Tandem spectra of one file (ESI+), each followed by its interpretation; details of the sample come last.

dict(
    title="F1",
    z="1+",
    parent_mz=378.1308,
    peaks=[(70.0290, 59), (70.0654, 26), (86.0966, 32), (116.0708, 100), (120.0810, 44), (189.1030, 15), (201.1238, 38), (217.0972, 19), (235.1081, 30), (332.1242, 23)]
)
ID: Ion formula probably C17H20N3O7+. This scan alone may not settle the call. (p = 0.85). RT 2.4 min.
Chance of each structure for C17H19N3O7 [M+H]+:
  12% O=C(O)CC(NC(=O)CC1NC(=O)C(Cc2ccccc2)NC1=O)C(=O)O
  3% O=C(O)CC1NC(=O)C(CC(=O)O)NC(=O)C(Cc2ccccc2)NC1=O (in silico)
  85% none of these

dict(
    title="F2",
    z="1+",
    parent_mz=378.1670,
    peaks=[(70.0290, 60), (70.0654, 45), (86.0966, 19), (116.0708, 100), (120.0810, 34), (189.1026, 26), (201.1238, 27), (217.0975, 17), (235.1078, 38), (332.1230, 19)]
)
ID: Tentatively Asp-Phe-Pro, NC(CC(=O)O)C(=O)NC(Cc1ccccc1)C(=O)N1CCCC1C(=O)O or a related isomer (C18H23N3O6, [M+H]+). (p = 0.66). RT 2.4 min.
Chance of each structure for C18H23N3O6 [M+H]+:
  66% Asp-Phe-Pro, NC(CC(=O)O)C(=O)NC(Cc1ccccc1)C(=O)N1CCCC1C(=O)O
  34% none of these

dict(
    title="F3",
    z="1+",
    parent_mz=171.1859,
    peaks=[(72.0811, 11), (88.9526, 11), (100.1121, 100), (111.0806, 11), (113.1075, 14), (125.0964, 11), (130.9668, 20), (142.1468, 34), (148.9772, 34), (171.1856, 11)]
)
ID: Ion C10H23N2+, likely [M+H]+ of C10H22N2; structure open. (p = 0.86). RT 2.4 min.

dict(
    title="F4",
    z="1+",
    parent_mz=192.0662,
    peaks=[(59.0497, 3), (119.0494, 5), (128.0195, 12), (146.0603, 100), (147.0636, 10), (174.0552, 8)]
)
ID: Losses from the precursor: CH2O2 to 146.0603. Assigned ions: 174.0552 C10H8NO2+, 146.0603 C9H8NO+. [M+H]+ of C10H9NO3; best candidate, uncertain: 5-hydroxyindole-3-acetic acid, O=C(O)Cc1c[nH]c2ccc(O)cc12. Likely class: Indoles and derivatives. (p = 0.55). RT 2.4 min.
Chance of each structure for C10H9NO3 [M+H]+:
  55% 5-hydroxyindole-3-acetic acid, O=C(O)Cc1c[nH]c2ccc(O)cc12
  7% (2-oxo-2,3-dihydro-1H-indol-3-yl)acetic acid, O=C(O)CC1C(O)=Nc2ccccc21
  38% none of these

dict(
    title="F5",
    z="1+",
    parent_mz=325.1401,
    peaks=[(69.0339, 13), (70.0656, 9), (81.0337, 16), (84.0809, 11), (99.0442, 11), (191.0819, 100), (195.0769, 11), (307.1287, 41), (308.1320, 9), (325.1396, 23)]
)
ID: Losses from the precursor: H2O to 307.1287. Likely Quinoxalinedione + 2Methyl +, Cc1cc2[nH]c(=O)c(=O)n(CC(O)C(O)C(O)CO)c2cc1C (C15H20N2O6, [M+H]+). (p = 0.80). RT 2.4 min.
Chance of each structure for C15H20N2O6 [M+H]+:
  80% Quinoxalinedione + 2Methyl +, Cc1cc2[nH]c(=O)c(=O)n(CC(O)C(O)C(O)CO)c2cc1C
  20% none of these

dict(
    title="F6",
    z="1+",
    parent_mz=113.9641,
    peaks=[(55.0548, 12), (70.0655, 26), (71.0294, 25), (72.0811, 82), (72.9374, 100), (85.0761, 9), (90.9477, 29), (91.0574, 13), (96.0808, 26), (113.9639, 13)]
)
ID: Formula: undetermined. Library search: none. RT 2.4 min.

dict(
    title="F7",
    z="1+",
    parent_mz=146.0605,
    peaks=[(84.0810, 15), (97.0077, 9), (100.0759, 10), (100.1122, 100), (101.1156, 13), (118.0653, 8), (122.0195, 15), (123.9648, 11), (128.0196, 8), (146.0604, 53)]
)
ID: Ion formula C9H8NO+; adduct and structure open. This scan alone may not settle the call. Some main peaks are unassigned, so the spectrum may be mixed. RT 2.4 min.

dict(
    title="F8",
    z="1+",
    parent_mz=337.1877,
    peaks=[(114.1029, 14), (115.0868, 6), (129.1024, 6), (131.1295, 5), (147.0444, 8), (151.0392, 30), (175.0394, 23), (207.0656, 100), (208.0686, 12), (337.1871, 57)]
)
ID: Likely Sinapoylagmatine, COc1cc(C=CC(=O)NCCCCN=C(N)N)cc(OC)c1O or a close isomer (C16H24N4O4, [M+H]+). (p = 0.83). RT 2.4 min.
Chance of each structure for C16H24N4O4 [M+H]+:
  42% Sinapoylagmatine, COc1cc(C=CC(=O)NCCCCN=C(N)N)cc(OC)c1O
  58% none of these

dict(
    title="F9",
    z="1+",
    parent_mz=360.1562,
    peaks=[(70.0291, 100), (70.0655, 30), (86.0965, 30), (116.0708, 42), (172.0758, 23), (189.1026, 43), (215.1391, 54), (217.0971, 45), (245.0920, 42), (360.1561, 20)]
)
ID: Ion formula probably C18H22N3O5+. Another ion of the same compound would help confirm this. (p = 0.78). RT 2.5 min.

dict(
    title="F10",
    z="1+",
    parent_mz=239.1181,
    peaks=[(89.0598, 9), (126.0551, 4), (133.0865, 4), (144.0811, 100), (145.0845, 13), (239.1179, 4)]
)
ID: Ion formula probably C15H15N2O+. (p = 0.62). RT 2.5 min.
Chance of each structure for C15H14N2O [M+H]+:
  11% O=c1ccccn1CCc1c[nH]c2ccccc12 (in silico)
  5% 1-[2-(1H-indol-3-yl)ethyl]pyrrole-2-carbaldehyde, O=Cc1cccn1CCc1c[nH]c2ccccc12
  84% none of these

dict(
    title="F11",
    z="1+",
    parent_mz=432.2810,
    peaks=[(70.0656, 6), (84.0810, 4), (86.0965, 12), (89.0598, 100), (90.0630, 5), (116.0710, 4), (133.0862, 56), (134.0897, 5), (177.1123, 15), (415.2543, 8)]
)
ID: Fragments: 415.2543 C18H39O10+, 177.1123 C8H17O4+, 133.0862 C6H13O3+, 89.0598 C4H9O2+. Likely Nonaethylene glycol, OCCOCCOCCOCCOCCOCCOCCOCCOCCO (C18H38O10, [M+NH4]+). Likely class: Organooxygen compounds. (p = 0.85). RT 2.5 min.
Chance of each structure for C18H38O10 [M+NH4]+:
  85% Nonaethylene glycol, OCCOCCOCCOCCOCCOCCOCCOCCOCCO
  15% none of these

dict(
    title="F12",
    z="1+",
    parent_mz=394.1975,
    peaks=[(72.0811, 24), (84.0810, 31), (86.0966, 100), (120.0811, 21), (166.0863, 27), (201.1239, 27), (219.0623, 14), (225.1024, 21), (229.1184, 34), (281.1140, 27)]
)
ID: Fragment formulas: 281.1140 C13H17N2O5+, 229.1184 C10H17N2O4+, 201.1239 C9H17N2O3+, 166.0863 C9H12NO2+, 86.0966 C5H12N+, 84.0810 C5H10N+. Ion C19H28N3O6+, likely [M+H]+ of C19H27N3O6; structure open. (p = 0.97). RT 2.5 min.
Chance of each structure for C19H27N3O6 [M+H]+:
  16% Ile-Asp-Phe, CCC(C)C(N)C(=O)NC(CC(=O)O)C(=O)NC(Cc1ccccc1)C(=O)O
  84% none of these

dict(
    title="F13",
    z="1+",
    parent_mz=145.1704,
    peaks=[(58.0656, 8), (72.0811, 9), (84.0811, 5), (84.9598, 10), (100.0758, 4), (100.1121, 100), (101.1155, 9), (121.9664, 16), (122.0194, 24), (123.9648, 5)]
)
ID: Losses from the precursor: C2H7N to 100.1121. Ion C8H21N2+, likely [M+H]+ of C8H20N2; structure open. Likely class: Organonitrogen compounds. (p = 0.90). RT 2.5 min.
Chance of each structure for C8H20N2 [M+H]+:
  22% N,N'-diethylbutane-1,4-diamine, CCNCCCCNCC
  78% none of these

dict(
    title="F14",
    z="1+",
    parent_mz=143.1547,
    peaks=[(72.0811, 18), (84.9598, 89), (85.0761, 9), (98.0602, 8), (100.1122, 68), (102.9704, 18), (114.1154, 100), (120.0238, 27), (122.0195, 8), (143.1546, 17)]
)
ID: Ion C8H19N2+, likely [M+H]+ of C8H18N2; structure open. (p = 0.74). RT 2.5 min.

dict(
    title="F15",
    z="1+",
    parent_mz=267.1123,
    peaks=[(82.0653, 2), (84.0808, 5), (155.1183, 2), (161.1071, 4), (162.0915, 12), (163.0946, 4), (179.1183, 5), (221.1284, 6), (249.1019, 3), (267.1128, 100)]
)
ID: Losses from the precursor: H2O to 249.1019. By mass alone: 161.1071 C10H13N2+, 155.1183 C8H15N2O+, 84.0808 C5H10N+, 82.0653 C5H8N+. Possible markers: 84.0808 (lysine or pipecolate immonium). Formula: undetermined. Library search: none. RT 2.5 min.

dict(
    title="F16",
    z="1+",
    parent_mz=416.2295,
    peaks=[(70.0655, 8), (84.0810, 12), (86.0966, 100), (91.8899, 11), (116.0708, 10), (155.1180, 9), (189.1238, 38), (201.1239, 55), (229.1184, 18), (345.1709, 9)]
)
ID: Ion formula probably C21H30N5O4+. (p = 0.57). RT 2.5 min.

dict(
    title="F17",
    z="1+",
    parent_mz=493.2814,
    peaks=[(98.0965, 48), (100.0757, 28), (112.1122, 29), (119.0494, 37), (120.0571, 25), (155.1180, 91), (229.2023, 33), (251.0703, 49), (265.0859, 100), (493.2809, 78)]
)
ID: Tentatively O=C1C2c3cc(ccc3OC2c2ccc(O)cc2)C2CC(O)=NCCCN1CCCCNCCCN2 or a related isomer (C28H36N4O4, [M+H]+). Likely class: 2-arylbenzofuran flavonoids. (p = 0.52). RT 2.5 min.
Chance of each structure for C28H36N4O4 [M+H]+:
  35% O=C1C2c3cc(ccc3OC2c2ccc(O)cc2)C2CC(O)=NCCCN1CCCCNCCCN2
  12% O=C1CC2NCCCNCCCCN(CCCN1)C(=O)C=Cc1ccc(O)c(c1)Oc1ccc2cc1
  11% O=C1CC2NCCCNCCCCN(CCCN1)C(=O)C1c3c(cccc32)OC1c1ccc(O)cc1
  6% O=C1CC2NCCCCNCCCN(CCCN1)C(=O)C1c3cc2ccc3OC1c1ccc(O)cc1
  36% none of these

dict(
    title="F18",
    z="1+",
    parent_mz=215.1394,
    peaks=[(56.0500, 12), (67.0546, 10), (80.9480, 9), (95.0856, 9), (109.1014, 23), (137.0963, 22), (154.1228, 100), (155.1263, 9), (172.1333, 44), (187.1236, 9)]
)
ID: Losses from the precursor: HNCO to 172.1333. Likely Dethiobiotin, CC1NC(=O)NC1CCCCCC(=O)O (C10H18N2O3, [M+H]+). (p = 0.77). RT 2.5 min.
Chance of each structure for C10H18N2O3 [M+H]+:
  77% Dethiobiotin, CC1NC(=O)NC1CCCCCC(=O)O
  23% none of these

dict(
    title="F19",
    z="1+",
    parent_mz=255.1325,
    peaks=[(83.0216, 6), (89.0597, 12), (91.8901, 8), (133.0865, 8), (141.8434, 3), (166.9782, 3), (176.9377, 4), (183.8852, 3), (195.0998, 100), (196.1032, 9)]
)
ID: By mass alone: 133.0865 C6H13O3+, 89.0597 C4H9O2+. Formula: undetermined. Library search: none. RT 2.6 min.

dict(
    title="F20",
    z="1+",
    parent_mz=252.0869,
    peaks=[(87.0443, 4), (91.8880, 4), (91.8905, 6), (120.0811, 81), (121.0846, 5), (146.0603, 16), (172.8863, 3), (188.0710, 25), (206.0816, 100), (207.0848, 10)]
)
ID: Losses from the precursor: CH2O2 to 206.0816, CH2O2 + H2O to 188.0710. Likely n-carboxyacetyl-d-phenylalanine, O=C(O)CC(=O)NC(Cc1ccccc1)C(=O)O (C12H13NO5, [M+H]+). Likely class: Carboxylic acids and derivatives. (p = 0.74). RT 2.6 min.
Chance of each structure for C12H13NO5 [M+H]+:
  74% n-carboxyacetyl-d-phenylalanine, O=C(O)CC(=O)NC(Cc1ccccc1)C(=O)O
  26% none of these

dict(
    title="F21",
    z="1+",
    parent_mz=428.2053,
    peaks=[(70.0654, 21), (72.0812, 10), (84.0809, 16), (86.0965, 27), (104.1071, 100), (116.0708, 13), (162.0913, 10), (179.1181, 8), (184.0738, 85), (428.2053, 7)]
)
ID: Peaks explained: 184.0738 C5H15NO4P+, 104.1071 C5H14NO+. Tentatively the lipid LPC 9:1;O2 (C17H34NO9P, [M+H]+). (p = 0.62). RT 2.6 min.

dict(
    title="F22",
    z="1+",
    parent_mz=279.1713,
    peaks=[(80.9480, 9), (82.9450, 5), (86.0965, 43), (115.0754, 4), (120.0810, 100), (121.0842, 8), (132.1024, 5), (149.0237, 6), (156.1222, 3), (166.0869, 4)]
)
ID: Peaks explained: 149.0237 C8H5O3+, 132.1024 C6H14NO2+, 120.0810 C8H10N+, 86.0965 C5H12N+. Tentatively H-Phe-Leu-OH, CC(C)CC(NC(=O)C(N)Cc1ccccc1)C(=O)O or a related isomer (C15H22N2O3, [M+H]+). (p = 0.54). RT 2.6 min.

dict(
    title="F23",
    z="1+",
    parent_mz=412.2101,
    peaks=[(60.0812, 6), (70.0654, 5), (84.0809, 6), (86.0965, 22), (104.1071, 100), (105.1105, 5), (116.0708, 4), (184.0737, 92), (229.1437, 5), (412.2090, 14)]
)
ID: Tentatively the lipid LPC 9:1;O (C17H34NO8P, [M+H]+). (p = 0.74). RT 2.6 min.

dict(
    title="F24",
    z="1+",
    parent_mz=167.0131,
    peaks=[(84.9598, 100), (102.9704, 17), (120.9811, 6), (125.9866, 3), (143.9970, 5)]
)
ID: Reads as inorganic or metal-containing ion. (p = 0.80). RT 2.6 min.

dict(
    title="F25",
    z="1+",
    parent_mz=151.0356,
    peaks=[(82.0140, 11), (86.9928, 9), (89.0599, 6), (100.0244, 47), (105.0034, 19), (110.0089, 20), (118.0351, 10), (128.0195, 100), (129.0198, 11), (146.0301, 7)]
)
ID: Probably not a sample metabolite as such: magnesium adduct ion, MgC5H7N2O2+. (p = 0.79). RT 2.6 min.

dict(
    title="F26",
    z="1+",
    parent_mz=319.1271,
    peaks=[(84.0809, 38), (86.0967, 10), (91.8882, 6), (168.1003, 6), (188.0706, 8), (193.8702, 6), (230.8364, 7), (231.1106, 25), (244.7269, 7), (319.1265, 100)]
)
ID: Ion formula probably C14H20N2NaO5+. This scan alone may not settle the call. (p = 0.79). RT 2.6 min.

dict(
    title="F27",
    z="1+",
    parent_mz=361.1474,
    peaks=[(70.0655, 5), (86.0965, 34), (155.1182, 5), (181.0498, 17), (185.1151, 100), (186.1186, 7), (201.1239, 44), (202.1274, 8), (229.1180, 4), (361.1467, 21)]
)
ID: Losses from the precursor: C6H8O6 to 185.1151. By mass alone: 155.1182 C8H15N2O+, 86.0965 C5H12N+, 70.0655 C4H8N+. Possible markers: 86.0965 (leucine or isoleucine immonium). Formula: undetermined. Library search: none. RT 2.7 min.

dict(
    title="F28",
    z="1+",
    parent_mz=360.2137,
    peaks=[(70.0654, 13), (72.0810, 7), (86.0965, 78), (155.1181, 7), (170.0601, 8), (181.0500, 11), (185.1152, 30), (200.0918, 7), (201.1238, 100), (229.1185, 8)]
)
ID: Tentatively Leu-Asp-Ile, CCC(C)C(NC(=O)C(CC(=O)O)NC(=O)C(N)CC(C)C)C(=O)O or a related isomer (C16H29N3O6, [M+H]+). (p = 0.51). RT 2.7 min.

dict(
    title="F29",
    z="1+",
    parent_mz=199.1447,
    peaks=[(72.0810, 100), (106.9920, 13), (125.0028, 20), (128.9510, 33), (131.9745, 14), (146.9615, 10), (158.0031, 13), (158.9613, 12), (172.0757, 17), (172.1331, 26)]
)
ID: Losses from the precursor: HCN to 172.1331. Main product ions: 172.1331 C9H18NO2+, 72.0810 C4H10N+. Ion formula probably C10H19N2O2+. (p = 0.51). RT 2.7 min.

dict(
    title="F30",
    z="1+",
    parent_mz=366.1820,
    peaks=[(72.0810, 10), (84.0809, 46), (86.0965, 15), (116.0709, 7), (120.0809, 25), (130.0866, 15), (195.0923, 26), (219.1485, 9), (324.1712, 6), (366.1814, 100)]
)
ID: Losses from the precursor: C2H2O to 324.1712. Ion C21H24N3O3+, likely [M+H]+ of C21H23N3O3; structure open. This scan alone may not settle the call. (p = 0.79). RT 2.7 min.
Chance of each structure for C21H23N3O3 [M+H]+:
  14% CC(=O)NC(CCCCNc1c2ccccc2nc2ccccc12)C(=O)O (in silico)
  86% none of these

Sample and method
Source: Mus musculus
MS platform: Q Exactive
Material: feces
Treatment: mono-colonized with Peptostreptococcus magnus
Study: Mono-Colonized GF Reporter Mice
Repository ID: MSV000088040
